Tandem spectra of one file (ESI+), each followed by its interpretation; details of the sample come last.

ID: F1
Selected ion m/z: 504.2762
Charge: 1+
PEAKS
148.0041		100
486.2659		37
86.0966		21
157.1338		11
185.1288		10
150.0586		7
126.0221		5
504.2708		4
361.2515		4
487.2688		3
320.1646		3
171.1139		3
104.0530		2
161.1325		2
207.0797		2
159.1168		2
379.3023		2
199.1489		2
Tentative composition C26H43NNaO5S+. Observed at 4.6 min.
Chance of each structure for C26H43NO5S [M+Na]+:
  CC(CCC(=O)NCCS(=O)(=O)O)C1CCC2C3CC=C4CC(O)CCC4(C)C3CCC12C (17%)
  something else (83%)
Peak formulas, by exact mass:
  504.2708 C26H43NNaO5S+ (precursor)
  486.2659 C26H41NNaO4S+ (H2O lost)
  150.0586 C5H12NO2S+
  126.0221 C2H8NO3S+
  86.0966 C5H12N+

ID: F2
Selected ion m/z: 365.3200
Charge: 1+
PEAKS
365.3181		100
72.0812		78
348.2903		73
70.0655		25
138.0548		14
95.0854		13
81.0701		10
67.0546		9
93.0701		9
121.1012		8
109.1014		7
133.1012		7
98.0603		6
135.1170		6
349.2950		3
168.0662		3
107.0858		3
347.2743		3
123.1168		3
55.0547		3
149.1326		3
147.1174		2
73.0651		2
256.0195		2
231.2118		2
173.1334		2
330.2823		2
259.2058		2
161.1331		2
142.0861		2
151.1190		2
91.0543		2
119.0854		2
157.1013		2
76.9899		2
Low-mass fragments fit 135.1170 C10H15+, 133.1012 C10H13+, 121.1012 C9H13+, 109.1014 C8H13+, 98.0603 C5H8NO+, 95.0854 C7H11+, 93.0701 C7H9+, 81.0701 C6H9+, 72.0812 C4H10N+, 70.0655 C4H8N+, 67.0546 C5H7+. Possible markers: 70.0655 (proline immonium). Formula: undetermined. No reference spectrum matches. Observed at 4.6 min.

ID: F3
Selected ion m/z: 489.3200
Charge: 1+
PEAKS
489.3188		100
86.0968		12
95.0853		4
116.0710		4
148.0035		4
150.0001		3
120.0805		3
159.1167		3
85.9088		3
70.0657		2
Low-mass fragments fit 159.1167 C12H15+, 120.0805 C8H10N+, 116.0710 C5H10NO2+, 95.0853 C7H11+, 86.0968 C5H12N+, 70.0657 C4H8N+. Possible markers: 120.0805 (phenylalanine immonium), 86.0968 (leucine or isoleucine immonium), 70.0657 (proline immonium). Formula: undetermined. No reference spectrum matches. Observed at 4.6 min.

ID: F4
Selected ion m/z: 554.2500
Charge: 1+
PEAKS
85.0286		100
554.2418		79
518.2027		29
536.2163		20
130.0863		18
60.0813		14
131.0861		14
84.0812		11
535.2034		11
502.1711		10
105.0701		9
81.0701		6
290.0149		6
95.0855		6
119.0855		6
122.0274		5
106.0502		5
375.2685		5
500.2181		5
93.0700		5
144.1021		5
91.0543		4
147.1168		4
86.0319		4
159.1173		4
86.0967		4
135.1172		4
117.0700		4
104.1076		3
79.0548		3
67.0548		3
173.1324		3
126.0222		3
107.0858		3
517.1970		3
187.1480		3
Low-mass fragments fit 131.0861 C10H11+, 130.0863 C6H12NO2+, 119.0855 C9H11+, 106.0502 C3H8NO3+, 105.0701 C8H9+, 95.0855 C7H11+, 85.0286 C4H5O2+, 84.0812 C5H10N+, 81.0701 C6H9+, 60.0813 C3H10N+. Possible markers: 85.0286 (the acylcarnitine marker). Formula: undetermined. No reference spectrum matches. Observed at 4.7 min.

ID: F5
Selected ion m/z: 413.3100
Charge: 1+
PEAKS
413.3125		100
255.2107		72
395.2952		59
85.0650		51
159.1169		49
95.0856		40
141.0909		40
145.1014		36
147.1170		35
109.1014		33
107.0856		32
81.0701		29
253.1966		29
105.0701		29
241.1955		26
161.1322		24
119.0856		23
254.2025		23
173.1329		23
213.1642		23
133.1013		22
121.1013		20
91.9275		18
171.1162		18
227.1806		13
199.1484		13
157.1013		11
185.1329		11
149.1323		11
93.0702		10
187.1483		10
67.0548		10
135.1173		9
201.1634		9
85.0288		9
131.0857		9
Low-mass fragments fit 173.1329 C13H17+, 161.1322 C12H17+, 159.1169 C12H15+, 157.1013 C12H13+, 149.1323 C11H17+, 147.1170 C11H15+, 145.1014 C11H13+, 135.1173 C10H15+, 133.1013 C10H13+, 131.0857 C10H11+, 121.1013 C9H13+, 119.0856 C9H11+, 109.1014 C8H13+, 107.0856 C8H11+, 105.0701 C8H9+, 95.0856 C7H11+, 93.0702 C7H9+, 85.0650 C5H9O+, 85.0288 C4H5O2+, 81.0701 C6H9+, 67.0548 C5H7+. Formula: undetermined. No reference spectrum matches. Observed at 4.7 min.

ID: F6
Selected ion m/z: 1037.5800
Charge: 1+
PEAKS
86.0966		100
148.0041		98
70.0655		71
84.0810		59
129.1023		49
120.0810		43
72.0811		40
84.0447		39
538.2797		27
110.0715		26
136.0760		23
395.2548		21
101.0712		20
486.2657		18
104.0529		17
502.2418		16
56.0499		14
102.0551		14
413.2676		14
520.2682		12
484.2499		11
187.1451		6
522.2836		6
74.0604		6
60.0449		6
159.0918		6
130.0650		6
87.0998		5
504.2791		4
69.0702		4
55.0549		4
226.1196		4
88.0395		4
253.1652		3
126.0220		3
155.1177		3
Low-mass fragments fit 159.0918 C10H11N2+, 136.0760 C8H10NO+, 130.0650 C9H8N+, 120.0810 C8H10N+, 110.0715 C5H8N3+, 102.0551 C4H8NO2+, 101.0712 C4H9N2O+, 86.0966 C5H12N+, 84.0810 C5H10N+, 84.0447 C4H6NO+, 74.0604 C3H8NO+, 72.0811 C4H10N+, 70.0655 C4H8N+, 60.0449 C2H6NO+, 56.0499 C3H6N+. Possible markers: 136.0760 (tyrosine immonium), 120.0810 (phenylalanine immonium), 110.0715 (histidine immonium). Formula: undetermined. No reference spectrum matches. Observed at 4.7 min.

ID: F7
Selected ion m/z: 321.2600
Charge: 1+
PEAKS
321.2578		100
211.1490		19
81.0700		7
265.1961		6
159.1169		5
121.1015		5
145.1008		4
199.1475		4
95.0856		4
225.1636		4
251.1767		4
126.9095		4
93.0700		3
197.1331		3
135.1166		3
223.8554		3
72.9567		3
Tentative composition C24H33+. Observed at 4.7 min.
Chance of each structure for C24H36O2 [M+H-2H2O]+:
  CC12CCC(O)CC1=CC(O)C1C2CCC2(C)C(C3=CCCC3)CCC12 (21%)
  CC12CCC(C3=CCCC3)CC1=CC(O)C1C2CCC2(C)C(O)CCC12 (8%)
  something else (71%)
Peak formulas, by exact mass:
  321.2578 C24H33+ (precursor)
  265.1961 C20H25+ (C4H8 lost)
  225.1636 C17H21+ (C7H12 lost)
  211.1490 C16H19+ (C8H14 lost)
  199.1475 C15H19+ (C9H14 lost)
  197.1331 C15H17+ (C9H16 lost)
  159.1169 C12H15+ (C12H18 lost)
  145.1008 C11H13+ (C13H20 lost)
  135.1166 C10H15+ (C14H18 lost)
  121.1015 C9H13+
  95.0856 C7H11+
  93.0700 C7H9+
  81.0700 C6H9+

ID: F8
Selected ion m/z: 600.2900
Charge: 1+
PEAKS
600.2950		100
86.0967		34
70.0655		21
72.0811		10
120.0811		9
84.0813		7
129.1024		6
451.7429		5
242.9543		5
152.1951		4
Ion C34H39N4O6+, likely [M+H]+ of C34H38N4O6; structure open. Likely class: Tetrapyrroles and derivatives. The selected precursor is its M+1 isotope peak. Observed at 4.7 min.

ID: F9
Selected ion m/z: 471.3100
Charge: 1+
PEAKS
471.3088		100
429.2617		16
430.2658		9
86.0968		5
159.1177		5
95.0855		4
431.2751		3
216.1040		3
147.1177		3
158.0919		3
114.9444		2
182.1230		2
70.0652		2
Low-mass fragments fit 159.1177 C12H15+, 158.0919 C6H12N3O2+, 147.1177 C11H15+, 95.0855 C7H11+, 86.0968 C5H12N+, 70.0652 C4H8N+. Possible markers: 86.0968 (leucine or isoleucine immonium). Formula: undetermined. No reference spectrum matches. Observed at 4.8 min.

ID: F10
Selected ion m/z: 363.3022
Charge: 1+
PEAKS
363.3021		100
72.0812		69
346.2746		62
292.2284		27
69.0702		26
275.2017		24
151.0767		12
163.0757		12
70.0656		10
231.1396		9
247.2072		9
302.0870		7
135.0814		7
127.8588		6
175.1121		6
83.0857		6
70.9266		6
Ion C22H39N2O2+, likely [M+H]+ of C22H38N2O2; structure open. Observed at 4.8 min.
Peak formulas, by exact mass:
  363.3021 C22H39N2O2+ (precursor)
  346.2746 C22H36NO2+ (NH3 lost)
  292.2284 C18H30NO2+ (C4H9N lost)
  275.2017 C18H27O2+ (C4H12N2 lost)
  247.2072 C17H27O+ (C5H12N2O lost)
  175.1121 C12H15O+ (C10H24N2O lost)
  163.0757 C10H11O2+
  135.0814 C9H11O+
  83.0857 C6H11+
  72.0812 C4H10N+
  70.0656 C4H8N+
  69.0702 C5H9+

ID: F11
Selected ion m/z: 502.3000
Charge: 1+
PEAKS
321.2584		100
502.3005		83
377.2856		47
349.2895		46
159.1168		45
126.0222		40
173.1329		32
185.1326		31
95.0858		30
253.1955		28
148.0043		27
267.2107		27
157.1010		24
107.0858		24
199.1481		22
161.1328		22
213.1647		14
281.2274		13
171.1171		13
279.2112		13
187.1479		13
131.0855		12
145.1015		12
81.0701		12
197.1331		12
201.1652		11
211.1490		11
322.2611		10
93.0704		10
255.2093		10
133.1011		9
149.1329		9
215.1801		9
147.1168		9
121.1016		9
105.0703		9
Low-mass fragments fit 173.1329 C13H17+, 171.1171 C13H15+, 161.1328 C12H17+, 159.1168 C12H15+, 157.1010 C12H13+, 149.1329 C11H17+, 147.1168 C11H15+, 145.1015 C11H13+, 133.1011 C10H13+, 131.0855 C10H11+, 121.1016 C9H13+, 107.0858 C8H11+, 105.0703 C8H9+, 95.0858 C7H11+, 93.0704 C7H9+, 81.0701 C6H9+. Formula candidates: C29H44NO4S+ (95% of fragment height). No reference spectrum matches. Observed at 4.9 min.

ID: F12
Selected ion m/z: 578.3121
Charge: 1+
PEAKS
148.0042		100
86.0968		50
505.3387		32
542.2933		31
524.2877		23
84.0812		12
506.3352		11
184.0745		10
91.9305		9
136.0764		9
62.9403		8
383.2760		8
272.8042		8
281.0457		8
Neutral losses: 2 H2O to 542.2933. Low-mass fragments fit 136.0764 C8H10NO+, 86.0968 C5H12N+, 84.0812 C5H10N+. Formula: undetermined. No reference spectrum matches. Observed at 4.9 min.

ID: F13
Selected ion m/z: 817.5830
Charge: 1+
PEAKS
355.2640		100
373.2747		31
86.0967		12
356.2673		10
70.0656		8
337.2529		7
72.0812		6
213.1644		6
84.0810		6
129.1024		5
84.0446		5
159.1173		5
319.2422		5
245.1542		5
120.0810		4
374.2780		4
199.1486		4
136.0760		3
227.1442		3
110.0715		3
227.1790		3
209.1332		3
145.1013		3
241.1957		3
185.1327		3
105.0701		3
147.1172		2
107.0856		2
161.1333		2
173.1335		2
Low-mass fragments fit 86.0967 C5H12N+, 84.0810 C5H10N+, 84.0446 C4H6NO+, 72.0812 C4H10N+, 70.0656 C4H8N+. Formula: undetermined. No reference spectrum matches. Observed at 4.9 min.

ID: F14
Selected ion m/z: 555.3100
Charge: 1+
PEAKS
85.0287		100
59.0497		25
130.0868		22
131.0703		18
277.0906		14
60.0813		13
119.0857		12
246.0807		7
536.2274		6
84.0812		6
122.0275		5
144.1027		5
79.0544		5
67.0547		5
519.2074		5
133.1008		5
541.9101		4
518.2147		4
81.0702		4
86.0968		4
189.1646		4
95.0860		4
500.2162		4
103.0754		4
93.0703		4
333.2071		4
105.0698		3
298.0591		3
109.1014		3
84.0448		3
Low-mass fragments fit 144.1027 C7H14NO2+, 130.0868 C6H12NO2+, 119.0857 C9H11+, 85.0287 C4H5O2+, 84.0812 C5H10N+, 60.0813 C3H10N+, 59.0497 C3H7O+. Possible markers: 85.0287 (the acylcarnitine marker). Formula candidates: C28H47N2O7S+ (86% of fragment height). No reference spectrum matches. Observed at 4.9 min.

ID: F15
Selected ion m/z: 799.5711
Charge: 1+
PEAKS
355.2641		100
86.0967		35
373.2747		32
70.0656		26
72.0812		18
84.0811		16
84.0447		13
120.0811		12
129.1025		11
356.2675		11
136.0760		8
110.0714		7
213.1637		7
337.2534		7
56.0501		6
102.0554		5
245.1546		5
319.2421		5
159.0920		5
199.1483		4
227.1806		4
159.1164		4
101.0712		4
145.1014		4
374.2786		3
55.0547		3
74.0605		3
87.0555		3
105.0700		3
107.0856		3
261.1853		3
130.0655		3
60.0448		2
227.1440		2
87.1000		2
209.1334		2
Low-mass fragments fit 136.0760 C8H10NO+, 120.0811 C8H10N+, 110.0714 C5H8N3+, 102.0554 C4H8NO2+, 86.0967 C5H12N+, 84.0811 C5H10N+, 84.0447 C4H6NO+, 72.0812 C4H10N+, 70.0656 C4H8N+, 56.0501 C3H6N+. Possible markers: 86.0967 (leucine or isoleucine immonium), 84.0811 (lysine or pipecolate immonium), 70.0656 (proline immonium). Formula: undetermined. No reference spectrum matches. Observed at 4.9 min.

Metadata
Source: Mus musculus
Instrument: Q Exactive
Preparation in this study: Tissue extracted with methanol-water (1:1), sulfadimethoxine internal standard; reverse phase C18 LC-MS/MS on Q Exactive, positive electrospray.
Extract: methanol-water (1:1)
Method: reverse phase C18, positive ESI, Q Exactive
Material: jejunum
Project: ABX 3D Mouse Plates 1-16
